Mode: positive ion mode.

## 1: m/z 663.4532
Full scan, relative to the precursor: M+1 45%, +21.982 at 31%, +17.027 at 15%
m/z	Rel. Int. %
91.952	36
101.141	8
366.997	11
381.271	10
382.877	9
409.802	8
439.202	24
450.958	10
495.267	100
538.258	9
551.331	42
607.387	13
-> Fragment formulas: 607.387 C38H56O4P+, 551.331 C34H48O4P+, 495.267 C30H40O4P+, 439.202 C26H32O4P+. [M+H]+ of C42H63O4P, probably Tris(2,4-di-tert-butylphenyl)phosphate, CC(C)(C)c1ccc(OP(=O)(Oc2ccc(C(C)(C)C)cc2C(C)(C)C)Oc2ccc(C(C)(C)C)cc2C(C)(C)C)c(C(C)(C)C)c1. Estimated probability 0.74. RT 1213 s. CE 27.5.
Possible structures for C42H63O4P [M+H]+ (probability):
0.74 Tris(2,4-di-tert-butylphenyl)phosphate, CC(C)(C)c1ccc(OP(=O)(Oc2ccc(C(C)(C)C)cc2C(C)(C)C)Oc2ccc(C(C)(C)C)cc2C(C)(C)C)c(C(C)(C)C)c1
0.04 tris(3,5-ditert-butylphenyl) phosphate, CC(C)(C)c1cc(OP(=O)(Oc2cc(C(C)(C)C)cc(C(C)(C)C)c2)Oc2cc(C(C)(C)C)cc(C(C)(C)C)c2)cc(C(C)(C)C)c1
0.22 not listed

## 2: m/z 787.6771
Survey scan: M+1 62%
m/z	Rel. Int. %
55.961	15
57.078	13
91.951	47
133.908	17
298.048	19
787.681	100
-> Composition C48H92NaO6+; not identified further. Another ion of the same compound would help confirm this. RT 1217 s. CE 27.5.

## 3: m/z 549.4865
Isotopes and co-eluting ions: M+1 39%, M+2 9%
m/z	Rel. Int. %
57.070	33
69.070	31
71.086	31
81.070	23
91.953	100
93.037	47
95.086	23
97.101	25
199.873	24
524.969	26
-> Composition C35H65O4+; not identified further. This scan alone may not settle the call. RT 1217 s. CE 27.5.

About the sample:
Acquired on: Thermo Q Exactive Orbitrap
Run type: blank
Study: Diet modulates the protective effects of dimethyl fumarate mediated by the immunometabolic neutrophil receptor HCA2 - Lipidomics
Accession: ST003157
